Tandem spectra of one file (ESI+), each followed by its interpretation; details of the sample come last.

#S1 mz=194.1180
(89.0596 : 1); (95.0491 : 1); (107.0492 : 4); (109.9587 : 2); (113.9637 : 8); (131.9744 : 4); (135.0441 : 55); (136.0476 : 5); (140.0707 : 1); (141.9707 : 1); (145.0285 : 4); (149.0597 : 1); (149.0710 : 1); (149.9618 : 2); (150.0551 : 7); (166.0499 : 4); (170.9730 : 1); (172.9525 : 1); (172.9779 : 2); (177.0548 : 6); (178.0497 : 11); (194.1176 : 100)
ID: Likely formula C11H15NO2 ([M+H]+, ion C11H16NO2+). It comes off at 114 s.
Annotated peaks: 107.0492 C7H7O+ (loss of C4H9NO); 135.0441 C8H7O2+ (loss of C3H9N); 150.0551 C8H8NO2+ (loss of C3H8); 194.1176 precursor

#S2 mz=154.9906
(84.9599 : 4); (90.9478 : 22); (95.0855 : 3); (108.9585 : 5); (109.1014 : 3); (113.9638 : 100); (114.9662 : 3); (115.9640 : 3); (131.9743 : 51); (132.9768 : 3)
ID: Likely iron adduct ion: FeC4H7N2O+. It comes off at 114 s.

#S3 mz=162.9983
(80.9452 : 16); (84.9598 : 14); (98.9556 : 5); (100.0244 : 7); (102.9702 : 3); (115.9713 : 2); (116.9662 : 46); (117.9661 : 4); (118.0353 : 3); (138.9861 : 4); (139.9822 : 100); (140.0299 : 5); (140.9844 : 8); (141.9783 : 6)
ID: Reads as inorganic or metal-containing ion. It comes off at 123 s.

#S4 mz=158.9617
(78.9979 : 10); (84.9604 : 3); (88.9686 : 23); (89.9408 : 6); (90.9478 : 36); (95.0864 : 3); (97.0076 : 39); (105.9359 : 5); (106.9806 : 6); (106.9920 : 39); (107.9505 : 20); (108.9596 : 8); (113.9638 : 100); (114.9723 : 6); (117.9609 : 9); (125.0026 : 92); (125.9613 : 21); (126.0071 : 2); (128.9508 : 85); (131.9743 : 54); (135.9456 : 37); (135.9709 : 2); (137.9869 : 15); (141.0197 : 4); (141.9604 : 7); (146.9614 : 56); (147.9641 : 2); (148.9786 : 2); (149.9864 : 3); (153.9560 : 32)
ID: Reads as inorganic or metal-containing ion. It comes off at 124 s.

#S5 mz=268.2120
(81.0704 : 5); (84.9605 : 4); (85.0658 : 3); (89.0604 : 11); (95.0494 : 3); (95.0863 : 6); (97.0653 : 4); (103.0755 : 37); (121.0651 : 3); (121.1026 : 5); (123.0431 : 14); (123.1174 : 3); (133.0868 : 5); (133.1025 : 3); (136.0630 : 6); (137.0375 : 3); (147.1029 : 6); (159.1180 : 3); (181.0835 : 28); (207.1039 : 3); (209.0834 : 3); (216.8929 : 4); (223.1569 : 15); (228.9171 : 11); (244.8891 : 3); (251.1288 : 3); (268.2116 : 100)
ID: Ion formula probably C12H30NO5+. It comes off at 116 s.

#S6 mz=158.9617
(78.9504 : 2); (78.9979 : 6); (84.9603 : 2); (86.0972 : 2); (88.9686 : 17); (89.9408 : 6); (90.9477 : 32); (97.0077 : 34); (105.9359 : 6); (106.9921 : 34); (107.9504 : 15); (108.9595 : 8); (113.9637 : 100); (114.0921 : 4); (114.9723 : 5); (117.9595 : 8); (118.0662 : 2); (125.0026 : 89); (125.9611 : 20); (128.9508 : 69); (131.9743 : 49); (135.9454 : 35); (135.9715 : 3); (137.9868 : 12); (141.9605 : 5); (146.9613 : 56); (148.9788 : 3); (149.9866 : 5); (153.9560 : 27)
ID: Reads as inorganic or metal-containing ion. It comes off at 113 s.

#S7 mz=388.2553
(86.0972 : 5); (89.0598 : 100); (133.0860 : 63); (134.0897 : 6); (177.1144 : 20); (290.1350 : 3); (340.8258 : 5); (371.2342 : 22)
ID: Likely Octaethylene glycol, OCCOCCOCCOCCOCCOCCOCCOCCO (C16H34O9, [M+NH4]+). Class: Organooxygen compounds. It comes off at 112 s.
Chance of each structure for C16H34O9 [M+NH4]+: Octaethylene glycol, OCCOCCOCCOCCOCCOCCOCCOCCO 0.90; none of these 0.10
Annotated peaks: 89.0598 C4H9O2+ (*CCOCCO); 133.0860 C6H13O3+ (*CCOCCOCCO); 177.1144 C11H15NO+•

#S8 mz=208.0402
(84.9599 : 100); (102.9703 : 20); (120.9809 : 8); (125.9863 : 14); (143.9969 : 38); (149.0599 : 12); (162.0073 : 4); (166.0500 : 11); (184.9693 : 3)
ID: Likely calcium adduct ion: CaC7H10N3O2+. A better scan would help confirm this. It comes off at 115 s.

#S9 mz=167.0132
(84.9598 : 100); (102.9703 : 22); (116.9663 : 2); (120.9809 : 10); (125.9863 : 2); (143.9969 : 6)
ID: Reads as inorganic or metal-containing ion. It comes off at 112 s.

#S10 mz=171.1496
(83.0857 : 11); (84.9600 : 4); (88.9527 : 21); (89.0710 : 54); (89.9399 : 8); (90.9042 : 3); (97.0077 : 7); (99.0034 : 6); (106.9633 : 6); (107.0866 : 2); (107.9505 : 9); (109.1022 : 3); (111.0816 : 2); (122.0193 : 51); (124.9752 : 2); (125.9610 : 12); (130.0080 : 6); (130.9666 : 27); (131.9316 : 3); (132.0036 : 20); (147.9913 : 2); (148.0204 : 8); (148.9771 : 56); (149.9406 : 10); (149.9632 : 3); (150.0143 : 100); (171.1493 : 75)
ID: Ion formula probably C9H19N2O+. Possibly formed in the source. Some main peaks are unassigned, so the spectrum may be mixed. It comes off at 116 s.

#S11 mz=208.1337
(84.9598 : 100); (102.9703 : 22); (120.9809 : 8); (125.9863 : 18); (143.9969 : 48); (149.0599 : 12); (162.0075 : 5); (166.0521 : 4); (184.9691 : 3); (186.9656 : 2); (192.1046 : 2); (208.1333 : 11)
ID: Ion formula probably C12H18NO2+. Some main peaks are unassigned, so the spectrum may be mixed. It comes off at 114 s.

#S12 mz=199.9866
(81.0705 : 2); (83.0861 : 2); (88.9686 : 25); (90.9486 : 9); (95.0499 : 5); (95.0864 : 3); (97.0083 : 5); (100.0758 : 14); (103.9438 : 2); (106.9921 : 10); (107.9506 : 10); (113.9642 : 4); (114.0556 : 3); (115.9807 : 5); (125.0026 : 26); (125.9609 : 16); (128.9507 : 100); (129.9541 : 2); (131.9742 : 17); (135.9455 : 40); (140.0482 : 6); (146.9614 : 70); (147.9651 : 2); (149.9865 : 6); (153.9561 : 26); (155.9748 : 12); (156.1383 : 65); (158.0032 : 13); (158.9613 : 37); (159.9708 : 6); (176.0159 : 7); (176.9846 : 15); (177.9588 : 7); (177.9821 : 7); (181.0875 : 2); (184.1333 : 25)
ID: Reads as inorganic or metal-containing ion. It comes off at 115 s.

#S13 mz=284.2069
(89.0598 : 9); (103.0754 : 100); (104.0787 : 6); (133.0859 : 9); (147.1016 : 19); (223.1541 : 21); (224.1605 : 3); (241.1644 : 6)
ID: [M+NH4]+ of C12H26O6; best candidate, uncertain: 2,5,8,11,14,17-Hexaoxaoctadecane, COCCOCCOCCOCCOCCOC. It comes off at 117 s.
Chance of each structure for C12H26O6 [M+NH4]+: 2,5,8,11,14,17-Hexaoxaoctadecane, COCCOCCOCCOCCOCCOC 0.54; none of these 0.46
Annotated peaks: 89.0598 C4H9O2+; 103.0754 C5H11O2+; 133.0859 C6H13O3+; 147.1016 C7H15O3+; 223.1541 C10H23O5+ (loss of C2H7NO)

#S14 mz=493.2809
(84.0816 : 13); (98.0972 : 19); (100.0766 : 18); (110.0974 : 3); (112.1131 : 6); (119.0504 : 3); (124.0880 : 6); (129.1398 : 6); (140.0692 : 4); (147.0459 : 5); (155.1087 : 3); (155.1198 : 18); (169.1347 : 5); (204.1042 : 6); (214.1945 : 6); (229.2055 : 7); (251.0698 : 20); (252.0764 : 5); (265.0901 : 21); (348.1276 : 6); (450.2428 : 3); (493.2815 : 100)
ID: The ion is C28H37N4O4+. Possibly formed in the source. It comes off at 123 s.
Annotated peaks: 84.0816 C5H10N+; 98.0972 C6H12N+; 100.0766 C5H10NO+; 110.0974 C7H12N+; 112.1131 C7H14N+; 140.0692 C5H8N4O+•; 251.0698 C16H11O3+; 252.0764 C14H10N3O2+; 493.2815 precursor

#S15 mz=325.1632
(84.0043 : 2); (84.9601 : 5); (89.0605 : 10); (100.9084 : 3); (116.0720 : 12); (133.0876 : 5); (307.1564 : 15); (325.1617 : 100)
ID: Ion formula probably C15H26NaO6+. A better scan would help confirm this. It comes off at 112 s.

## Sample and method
Source: Zea mays
Instrument: Q-Exactive
Study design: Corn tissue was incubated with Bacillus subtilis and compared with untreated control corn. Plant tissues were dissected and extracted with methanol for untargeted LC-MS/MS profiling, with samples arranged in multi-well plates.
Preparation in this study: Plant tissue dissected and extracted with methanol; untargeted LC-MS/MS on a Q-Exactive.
Extract: methanol
Treatment: untreated control
Material: corn plant tissue
Title: Corn-Bacillus Interaction V
